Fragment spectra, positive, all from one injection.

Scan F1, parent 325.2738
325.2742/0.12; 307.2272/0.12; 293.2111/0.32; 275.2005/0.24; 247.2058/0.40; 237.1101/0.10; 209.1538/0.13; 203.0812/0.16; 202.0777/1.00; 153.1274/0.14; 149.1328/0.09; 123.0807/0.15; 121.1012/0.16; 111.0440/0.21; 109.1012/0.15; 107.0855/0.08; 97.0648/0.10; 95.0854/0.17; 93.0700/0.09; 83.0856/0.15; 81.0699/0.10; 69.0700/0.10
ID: Best ion formula, uncertain: C20H37O3+. Estimated probability 0.60. Elutes at 618 s.
Possible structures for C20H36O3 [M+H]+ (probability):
  CC(CCC1C(C)(O)CCC2C(C)(C)CCCC21C)CC(=O)O, p=0.10
  CC1(C)CCCC2(C)C1CCC(C)(O)C2CCC(C)(O)C1CO1, p=0.07
  something else, p=0.83
Peak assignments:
  325.2742 = precursor
  247.2058 = C17H27O+ loss of C3H10O2
  209.1538 = C13H21O2+ loss of C7H16O
  153.1274 = C10H17O+ loss of C10H20O2
  149.1328 = C11H17+ loss of C9H20O3
  123.0807 = C8H11O+
  121.1012 = C9H13+
  111.0440 = C6H7O2+
  109.1012 = C8H13+
  107.0855 = C8H11+
  97.0648 = C6H9O+
  95.0854 = C7H11+
  93.0700 = C7H9+
  83.0856 = C6H11+
  81.0699 = C6H9+
  69.0700 = C5H9+

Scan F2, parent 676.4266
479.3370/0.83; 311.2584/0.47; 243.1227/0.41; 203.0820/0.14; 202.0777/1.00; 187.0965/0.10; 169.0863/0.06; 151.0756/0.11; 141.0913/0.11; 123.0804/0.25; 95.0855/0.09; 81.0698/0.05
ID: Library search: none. No formula scored well. Low-mass fragments fit 169.0863 C9H13O3+, 151.0756 C9H11O2+, 141.0913 C8H13O2+, 123.0804 C8H11O+, 95.0855 C7H11+. Elutes at 622 s.

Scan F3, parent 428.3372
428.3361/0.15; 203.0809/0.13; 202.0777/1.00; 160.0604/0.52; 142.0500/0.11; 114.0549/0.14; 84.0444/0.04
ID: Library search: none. No formula scored well. Low-mass fragments fit 160.0604 C6H10NO4+, 142.0500 C6H8NO3+, 114.0549 C5H8NO2+. Elutes at 622 s.

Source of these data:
Listed for the study as a whole: Synechococcus, environmental samples
MS platform: Orbitrap Exploris 480
Preparation in this study: Seawater DOM extracted by PPL SPE, mixed with Synechococcus methanol extract, redissolved in 50% methanol. Hypersil Gold C18 column, water/acetonitrile with 0.1% formic acid gradient, Orbitrap Exploris 480, HESI positive mode, MS2 DDA.
Material: algal extract only
Method: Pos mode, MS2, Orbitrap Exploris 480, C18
Study: DOM Interlab Ring Trial LCMS - Lab 26
MassIVE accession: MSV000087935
